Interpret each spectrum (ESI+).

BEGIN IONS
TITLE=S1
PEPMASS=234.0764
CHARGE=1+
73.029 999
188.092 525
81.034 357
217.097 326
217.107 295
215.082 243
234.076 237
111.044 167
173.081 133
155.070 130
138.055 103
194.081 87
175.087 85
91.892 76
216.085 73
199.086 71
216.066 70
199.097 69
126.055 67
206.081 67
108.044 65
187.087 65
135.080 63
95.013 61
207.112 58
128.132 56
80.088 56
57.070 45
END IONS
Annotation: Ion formula probably C12H12NO4+. RT = 4.3 min

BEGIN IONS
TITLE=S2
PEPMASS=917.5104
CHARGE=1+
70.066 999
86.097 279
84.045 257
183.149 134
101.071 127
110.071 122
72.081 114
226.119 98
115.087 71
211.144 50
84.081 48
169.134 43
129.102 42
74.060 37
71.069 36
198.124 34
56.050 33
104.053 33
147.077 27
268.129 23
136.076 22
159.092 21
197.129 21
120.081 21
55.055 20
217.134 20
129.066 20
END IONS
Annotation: Fragments with one fitting formula: 115.087 C5H11N2O+, 110.071 C5H8N3+, 101.071 C4H9N2O+, 86.097 C5H12N+, 84.045 C4H6NO+, 72.081 C4H10N+, 70.066 C4H8N+. No formula scored well. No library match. RT = 3.8 min

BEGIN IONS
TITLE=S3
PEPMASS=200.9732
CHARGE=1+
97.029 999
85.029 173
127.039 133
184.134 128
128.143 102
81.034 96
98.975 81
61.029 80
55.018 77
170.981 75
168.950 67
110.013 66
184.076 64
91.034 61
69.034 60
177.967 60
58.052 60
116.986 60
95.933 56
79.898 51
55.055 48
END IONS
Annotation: No formula scored well. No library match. RT = 0.2 min

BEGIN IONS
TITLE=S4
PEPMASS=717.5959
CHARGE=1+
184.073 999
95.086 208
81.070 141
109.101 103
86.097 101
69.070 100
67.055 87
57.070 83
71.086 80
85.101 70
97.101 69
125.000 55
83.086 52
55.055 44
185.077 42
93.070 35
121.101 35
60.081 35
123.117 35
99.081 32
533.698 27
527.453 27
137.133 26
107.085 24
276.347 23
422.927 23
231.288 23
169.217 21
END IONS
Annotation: Fragments with one fitting formula: 109.101 C8H13+, 97.101 C7H13+, 95.086 C7H11+, 86.097 C5H12N+, 85.101 C6H13+, 83.086 C6H11+, 81.070 C6H9+, 71.086 C5H11+, 69.070 C5H9+, 67.055 C5H7+, 57.070 C4H9+. No formula scored well. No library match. RT = 6.9 min

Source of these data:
Species: Homo sapiens
Mass spectrometer: Q Exactive
Study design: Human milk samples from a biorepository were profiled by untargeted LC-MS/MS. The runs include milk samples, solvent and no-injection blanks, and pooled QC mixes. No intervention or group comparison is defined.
Sample metadata: material: human milk
Keywords: Human milk, Breastmilk
